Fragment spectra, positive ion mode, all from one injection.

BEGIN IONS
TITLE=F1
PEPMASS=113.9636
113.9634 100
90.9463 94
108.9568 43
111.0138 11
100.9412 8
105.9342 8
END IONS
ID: Likely inorganic or metal-containing ion. (p = 0.80). Elutes at 619 s.

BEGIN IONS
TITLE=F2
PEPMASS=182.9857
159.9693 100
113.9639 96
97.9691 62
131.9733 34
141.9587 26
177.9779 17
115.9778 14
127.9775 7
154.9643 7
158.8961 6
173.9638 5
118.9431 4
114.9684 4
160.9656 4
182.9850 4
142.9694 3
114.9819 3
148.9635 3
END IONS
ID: Likely inorganic or metal-containing ion. (p = 0.80). Elutes at 619 s.

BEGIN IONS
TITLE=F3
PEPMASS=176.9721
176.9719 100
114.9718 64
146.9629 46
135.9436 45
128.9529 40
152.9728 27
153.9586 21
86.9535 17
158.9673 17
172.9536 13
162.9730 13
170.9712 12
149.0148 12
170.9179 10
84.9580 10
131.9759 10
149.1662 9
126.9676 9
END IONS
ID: Best ion formula, uncertain: CH7O6P2+. This scan alone may not settle the call. Much of the strong signal is not assigned to this ion. Elutes at 620 s.

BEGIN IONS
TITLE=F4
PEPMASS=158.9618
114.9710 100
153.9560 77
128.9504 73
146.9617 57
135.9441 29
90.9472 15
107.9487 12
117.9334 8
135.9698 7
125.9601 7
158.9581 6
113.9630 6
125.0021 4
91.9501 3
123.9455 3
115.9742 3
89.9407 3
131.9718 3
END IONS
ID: Likely inorganic or metal-containing ion. (p = 0.80). Elutes at 620 s.

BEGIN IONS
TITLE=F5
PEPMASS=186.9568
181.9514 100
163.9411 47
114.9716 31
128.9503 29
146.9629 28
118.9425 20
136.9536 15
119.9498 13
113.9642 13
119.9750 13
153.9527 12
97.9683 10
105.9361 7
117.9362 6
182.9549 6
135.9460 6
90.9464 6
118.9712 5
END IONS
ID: Likely inorganic or metal-containing ion. (p = 0.80). Elutes at 620 s.

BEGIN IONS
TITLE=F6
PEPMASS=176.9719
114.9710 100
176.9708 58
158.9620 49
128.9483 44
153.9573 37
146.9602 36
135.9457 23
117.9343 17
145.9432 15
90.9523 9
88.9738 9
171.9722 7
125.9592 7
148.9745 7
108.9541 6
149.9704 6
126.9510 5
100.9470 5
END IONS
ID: Likely inorganic or metal-containing ion. (p = 0.80). Elutes at 621 s.

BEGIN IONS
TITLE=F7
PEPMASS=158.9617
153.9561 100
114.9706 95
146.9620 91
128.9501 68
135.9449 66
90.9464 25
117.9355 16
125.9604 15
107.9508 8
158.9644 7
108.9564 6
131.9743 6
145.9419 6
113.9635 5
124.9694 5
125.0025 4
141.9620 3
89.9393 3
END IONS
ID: Likely inorganic or metal-containing ion. (p = 0.80). Elutes at 621 s.

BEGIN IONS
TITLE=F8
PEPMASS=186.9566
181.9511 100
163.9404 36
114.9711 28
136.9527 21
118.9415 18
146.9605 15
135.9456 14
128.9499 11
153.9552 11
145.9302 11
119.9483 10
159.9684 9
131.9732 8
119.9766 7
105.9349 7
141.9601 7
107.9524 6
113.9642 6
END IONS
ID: Likely inorganic or metal-containing ion. (p = 0.80). Elutes at 621 s.

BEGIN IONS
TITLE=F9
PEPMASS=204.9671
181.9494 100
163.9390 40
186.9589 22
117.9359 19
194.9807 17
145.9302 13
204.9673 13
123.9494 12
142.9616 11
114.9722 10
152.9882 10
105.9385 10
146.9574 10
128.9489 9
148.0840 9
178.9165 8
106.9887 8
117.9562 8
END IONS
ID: Likely inorganic or metal-containing ion. (p = 0.80). Elutes at 621 s.

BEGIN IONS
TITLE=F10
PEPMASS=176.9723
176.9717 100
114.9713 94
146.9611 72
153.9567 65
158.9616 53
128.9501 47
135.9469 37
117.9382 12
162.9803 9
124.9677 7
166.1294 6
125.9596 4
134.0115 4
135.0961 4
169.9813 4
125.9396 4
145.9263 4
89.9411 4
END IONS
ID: Likely inorganic or metal-containing ion. (p = 0.80). Elutes at 623 s.

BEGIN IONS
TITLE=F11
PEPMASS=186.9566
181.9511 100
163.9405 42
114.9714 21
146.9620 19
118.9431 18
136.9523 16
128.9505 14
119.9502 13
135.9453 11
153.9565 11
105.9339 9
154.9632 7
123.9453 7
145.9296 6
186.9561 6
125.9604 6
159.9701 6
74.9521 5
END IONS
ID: Likely inorganic or metal-containing ion. (p = 0.80). Elutes at 623 s.

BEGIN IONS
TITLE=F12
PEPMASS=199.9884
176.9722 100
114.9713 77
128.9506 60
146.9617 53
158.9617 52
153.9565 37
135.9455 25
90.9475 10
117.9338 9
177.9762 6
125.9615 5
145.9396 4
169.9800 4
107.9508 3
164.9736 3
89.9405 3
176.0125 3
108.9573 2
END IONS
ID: Likely inorganic or metal-containing ion. (p = 0.80). Elutes at 623 s.

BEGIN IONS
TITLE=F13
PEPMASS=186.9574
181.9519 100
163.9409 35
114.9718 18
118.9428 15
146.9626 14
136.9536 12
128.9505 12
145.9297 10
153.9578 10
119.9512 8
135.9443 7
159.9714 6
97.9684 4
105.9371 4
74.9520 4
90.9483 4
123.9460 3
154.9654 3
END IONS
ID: Likely inorganic or metal-containing ion. (p = 0.80). Elutes at 624 s.

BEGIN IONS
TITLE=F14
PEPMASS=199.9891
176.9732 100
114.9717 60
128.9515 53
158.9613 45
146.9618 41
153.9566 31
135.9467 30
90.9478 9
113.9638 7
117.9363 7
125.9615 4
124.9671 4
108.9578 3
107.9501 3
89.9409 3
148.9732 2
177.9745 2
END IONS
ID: Likely inorganic or metal-containing ion. (p = 0.80). Elutes at 624 s.

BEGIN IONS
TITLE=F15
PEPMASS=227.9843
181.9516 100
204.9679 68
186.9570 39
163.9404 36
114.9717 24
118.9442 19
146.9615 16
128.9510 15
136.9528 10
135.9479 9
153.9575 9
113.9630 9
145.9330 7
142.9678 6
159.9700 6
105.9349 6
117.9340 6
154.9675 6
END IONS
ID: Likely inorganic or metal-containing ion. (p = 0.80). Elutes at 624 s.

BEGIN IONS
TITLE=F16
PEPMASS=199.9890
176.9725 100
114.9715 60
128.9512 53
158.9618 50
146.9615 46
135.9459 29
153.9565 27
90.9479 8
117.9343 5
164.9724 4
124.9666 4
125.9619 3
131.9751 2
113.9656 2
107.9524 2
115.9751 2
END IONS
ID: Likely inorganic or metal-containing ion. (p = 0.80). Elutes at 624 s.

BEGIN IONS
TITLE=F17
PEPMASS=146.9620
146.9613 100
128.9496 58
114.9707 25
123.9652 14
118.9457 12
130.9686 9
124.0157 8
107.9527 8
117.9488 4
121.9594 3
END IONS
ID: Likely inorganic or metal-containing ion. (p = 0.80). Elutes at 625 s.

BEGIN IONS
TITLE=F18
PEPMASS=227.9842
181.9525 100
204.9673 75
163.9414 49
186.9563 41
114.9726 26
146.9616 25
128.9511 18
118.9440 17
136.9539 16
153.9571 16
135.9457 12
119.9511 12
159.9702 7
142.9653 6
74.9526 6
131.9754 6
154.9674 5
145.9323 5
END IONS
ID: Likely inorganic or metal-containing ion. (p = 0.80). Elutes at 625 s.

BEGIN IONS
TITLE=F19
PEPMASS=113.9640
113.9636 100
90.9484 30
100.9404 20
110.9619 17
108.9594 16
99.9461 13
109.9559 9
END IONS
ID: Probably not a sample metabolite as such: iron adduct ion, FeC2H4NO+. (p = 0.96). Elutes at 625 s.

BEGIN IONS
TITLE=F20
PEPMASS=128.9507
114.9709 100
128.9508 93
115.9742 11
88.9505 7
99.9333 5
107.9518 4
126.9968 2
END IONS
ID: Best ion formula, uncertain: C2H3Cl2O2+. This scan alone may not settle the call. Much of the strong signal is not assigned to this ion. Elutes at 625 s.

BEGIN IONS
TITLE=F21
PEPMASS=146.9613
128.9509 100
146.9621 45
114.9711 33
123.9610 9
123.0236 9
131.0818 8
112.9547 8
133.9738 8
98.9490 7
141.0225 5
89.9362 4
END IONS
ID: Likely inorganic or metal-containing ion. (p = 0.80). Elutes at 625 s.

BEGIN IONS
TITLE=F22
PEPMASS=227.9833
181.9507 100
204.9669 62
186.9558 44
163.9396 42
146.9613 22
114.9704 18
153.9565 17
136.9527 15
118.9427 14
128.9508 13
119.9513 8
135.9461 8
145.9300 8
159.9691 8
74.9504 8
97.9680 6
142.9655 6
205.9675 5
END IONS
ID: Likely inorganic or metal-containing ion. (p = 0.80). Elutes at 626 s.

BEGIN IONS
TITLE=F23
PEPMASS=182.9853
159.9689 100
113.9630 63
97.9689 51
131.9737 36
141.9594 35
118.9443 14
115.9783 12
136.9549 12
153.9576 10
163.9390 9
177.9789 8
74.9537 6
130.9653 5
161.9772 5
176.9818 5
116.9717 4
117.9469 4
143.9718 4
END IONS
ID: Likely inorganic or metal-containing ion. (p = 0.80). Elutes at 626 s.

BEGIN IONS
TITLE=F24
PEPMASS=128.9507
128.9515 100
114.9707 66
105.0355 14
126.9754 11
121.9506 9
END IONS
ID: Likely formula C2H2Cl2O2 ([M+H]+, ion C2H3Cl2O2+). Elutes at 626 s.

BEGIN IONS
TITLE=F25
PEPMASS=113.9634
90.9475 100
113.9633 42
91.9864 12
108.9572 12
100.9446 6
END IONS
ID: Probably not a sample metabolite as such: iron adduct ion, FeC2H4NO+. (p = 0.96). Elutes at 626 s.

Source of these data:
Mass spectrometer: maXis
Sample: run type: blank
Study: AMG 500 09202016
Repository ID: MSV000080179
